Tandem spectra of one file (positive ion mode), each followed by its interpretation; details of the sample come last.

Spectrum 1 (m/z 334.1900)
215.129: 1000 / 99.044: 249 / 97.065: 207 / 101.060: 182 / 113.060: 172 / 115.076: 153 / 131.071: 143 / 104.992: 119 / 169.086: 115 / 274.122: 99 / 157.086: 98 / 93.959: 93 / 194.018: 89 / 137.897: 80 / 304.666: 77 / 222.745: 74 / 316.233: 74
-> Small ions: 131.071 C6H11O3+, 115.076 C6H11O2+, 113.060 C6H9O2+, 99.044 C5H7O2+, 97.065 C6H9O+. Eluted at 1399 s.

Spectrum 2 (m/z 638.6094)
283.264: 1000 C18H35O2+ / 311.295: 995 C20H39O2+ / 638.610: 311 C40H80NO4+ (precursor) / 312.299: 96 / 284.268: 84
-> Ion formula probably C40H80NO4+. Eluted at 1416 s.

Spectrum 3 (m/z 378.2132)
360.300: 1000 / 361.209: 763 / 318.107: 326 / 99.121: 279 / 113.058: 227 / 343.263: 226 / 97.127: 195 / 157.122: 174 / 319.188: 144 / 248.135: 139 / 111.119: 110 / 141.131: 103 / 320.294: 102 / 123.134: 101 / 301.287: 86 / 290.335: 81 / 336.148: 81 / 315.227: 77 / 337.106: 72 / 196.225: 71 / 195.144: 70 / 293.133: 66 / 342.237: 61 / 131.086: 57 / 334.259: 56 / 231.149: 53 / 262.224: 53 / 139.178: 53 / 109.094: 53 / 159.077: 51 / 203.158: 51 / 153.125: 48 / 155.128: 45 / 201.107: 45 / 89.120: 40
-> Small ions: 159.077 C6H11N2O3+, 131.086 C10H11+. Eluted at 1396 s.

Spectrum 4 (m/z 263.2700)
132.139: 1000 C7H18NO+ / 104.992: 73
-> Ion formula probably C14H35N2O2+. Eluted at 1419 s.

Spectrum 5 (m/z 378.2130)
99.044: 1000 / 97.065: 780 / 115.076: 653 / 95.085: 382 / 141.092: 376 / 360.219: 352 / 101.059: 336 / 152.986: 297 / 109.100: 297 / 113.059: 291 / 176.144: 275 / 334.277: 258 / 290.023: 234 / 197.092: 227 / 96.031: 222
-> Small ions: 141.092 C8H13O2+, 115.076 C6H11O2+, 99.044 C5H7O2+, 97.065 C6H9O+, 95.085 C7H11+. Eluted at 1402 s.

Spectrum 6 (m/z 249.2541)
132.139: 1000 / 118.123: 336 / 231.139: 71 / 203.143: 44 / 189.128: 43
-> Small ions: 132.139 C7H18NO+, 118.123 C6H16NO+. Eluted at 1404 s.

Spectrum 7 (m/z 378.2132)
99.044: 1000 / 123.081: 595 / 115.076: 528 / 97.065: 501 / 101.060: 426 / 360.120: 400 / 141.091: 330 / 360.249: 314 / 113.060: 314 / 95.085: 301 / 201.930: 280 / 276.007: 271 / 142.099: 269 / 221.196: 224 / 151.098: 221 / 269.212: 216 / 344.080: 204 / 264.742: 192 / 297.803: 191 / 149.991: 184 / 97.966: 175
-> Small ions: 151.098 C7H11N4+, 141.091 C8H13O2+, 123.081 C8H11O+, 115.076 C6H11O2+, 113.060 C6H9O2+, 101.060 C5H9O2+, 99.044 C5H7O2+, 95.085 C7H11+. Ranked ion formulas (unconfirmed): C17H32NO8+ (57% of fragment height). Eluted at 1395 s.

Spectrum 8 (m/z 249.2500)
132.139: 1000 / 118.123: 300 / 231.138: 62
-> Not annotated. Eluted at 1384 s.

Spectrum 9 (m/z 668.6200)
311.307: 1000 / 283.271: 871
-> Ion formula probably C41H82NO5+. Much of the strong signal is not assigned to this ion. Eluted at 1416 s.

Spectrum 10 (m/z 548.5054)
264.269: 1000 C18H34N+ / 107.049: 853 C7H7O+ / 99.044: 665 C5H7O2+ / 97.065: 638 C6H9O+ / 530.532: 531 / 149.060: 498 C9H9O2+ / 113.060: 371 C6H9O2+ / 123.081: 341 C8H11O+ / 236.236: 330 / 133.086: 327 / 115.075: 326 C6H11O2+ / 95.086: 326 C7H11+ / 101.059: 313 C5H9O2+ / 326.308: 295 / 305.140: 286 / 109.065: 252 C7H9O+ / 409.166: 240 / 183.969: 234 / 270.246: 229 / 169.088: 219 / 374.148: 216 / 226.023: 202 / 255.032: 202 / 343.940: 197 / 344.221: 191 / 296.138: 191 / 163.984: 180 / 263.951: 174 / 269.338: 172
-> Composition C35H66NO3+; not identified further. Class: Fatty Acyls. This scan alone may not settle the call. Eluted at 1407 s.

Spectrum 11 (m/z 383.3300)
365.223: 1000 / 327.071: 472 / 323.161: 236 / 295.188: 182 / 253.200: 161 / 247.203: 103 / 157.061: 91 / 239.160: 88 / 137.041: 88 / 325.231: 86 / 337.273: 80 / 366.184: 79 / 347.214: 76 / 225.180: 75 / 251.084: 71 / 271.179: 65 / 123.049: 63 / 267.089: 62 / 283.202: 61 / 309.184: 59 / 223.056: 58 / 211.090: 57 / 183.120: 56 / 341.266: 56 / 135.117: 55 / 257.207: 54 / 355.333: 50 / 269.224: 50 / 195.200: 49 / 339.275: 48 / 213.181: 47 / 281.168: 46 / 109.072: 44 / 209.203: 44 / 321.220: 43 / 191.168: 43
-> Small ions: 157.061 C6H9N2O3+, 135.117 C10H15+. Eluted at 1386 s.

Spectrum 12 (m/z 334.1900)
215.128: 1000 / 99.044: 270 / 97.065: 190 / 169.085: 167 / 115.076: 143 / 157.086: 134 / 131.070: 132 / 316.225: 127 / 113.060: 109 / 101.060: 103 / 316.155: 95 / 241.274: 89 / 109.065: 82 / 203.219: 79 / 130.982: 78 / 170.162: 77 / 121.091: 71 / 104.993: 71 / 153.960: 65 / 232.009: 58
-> Small ions: 157.086 C8H13O3+, 115.076 C6H11O2+, 113.060 C6H9O2+, 109.065 C7H9O+, 101.060 C5H9O2+, 99.044 C5H7O2+, 97.065 C6H9O+. Eluted at 1413 s.

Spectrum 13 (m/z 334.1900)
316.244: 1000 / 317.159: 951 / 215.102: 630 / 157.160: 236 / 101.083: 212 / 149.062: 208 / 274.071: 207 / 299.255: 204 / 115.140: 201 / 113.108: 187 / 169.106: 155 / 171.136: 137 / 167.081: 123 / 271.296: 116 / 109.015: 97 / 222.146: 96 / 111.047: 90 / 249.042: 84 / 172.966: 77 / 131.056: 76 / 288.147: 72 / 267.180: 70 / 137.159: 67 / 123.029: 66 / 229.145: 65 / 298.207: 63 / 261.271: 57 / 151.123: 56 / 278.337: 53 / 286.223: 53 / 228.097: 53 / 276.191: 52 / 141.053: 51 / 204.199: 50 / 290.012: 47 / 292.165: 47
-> Small ions: 151.123 C9H15N2+, 113.108 C6H13N2+. Eluted at 1400 s.

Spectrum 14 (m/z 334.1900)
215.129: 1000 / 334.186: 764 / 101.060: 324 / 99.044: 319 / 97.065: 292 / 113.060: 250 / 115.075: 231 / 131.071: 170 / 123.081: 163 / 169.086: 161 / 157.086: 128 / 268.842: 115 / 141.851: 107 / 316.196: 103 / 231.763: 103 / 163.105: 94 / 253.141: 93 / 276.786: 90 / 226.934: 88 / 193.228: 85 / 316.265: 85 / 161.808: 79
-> Small ions: 157.086 C8H13O3+, 131.071 C6H11O3+, 123.081 C8H11O+, 115.075 C6H11O2+, 113.060 C6H9O2+, 101.060 C5H9O2+, 99.044 C5H7O2+. Eluted at 1390 s.

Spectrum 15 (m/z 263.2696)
132.139: 1000 C7H18NO+ / 104.993: 69
-> Ion formula probably C14H35N2O2+. Eluted at 1389 s.

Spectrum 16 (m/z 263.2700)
132.139: 1000 C7H18NO+ / 104.992: 88
-> Ion formula probably C14H35N2O2+. Eluted at 1398 s.

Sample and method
Instrument: LTQ Velos ETD
Run type: blank
Method: LC-MS/MS lipidomics, positive mode
Title: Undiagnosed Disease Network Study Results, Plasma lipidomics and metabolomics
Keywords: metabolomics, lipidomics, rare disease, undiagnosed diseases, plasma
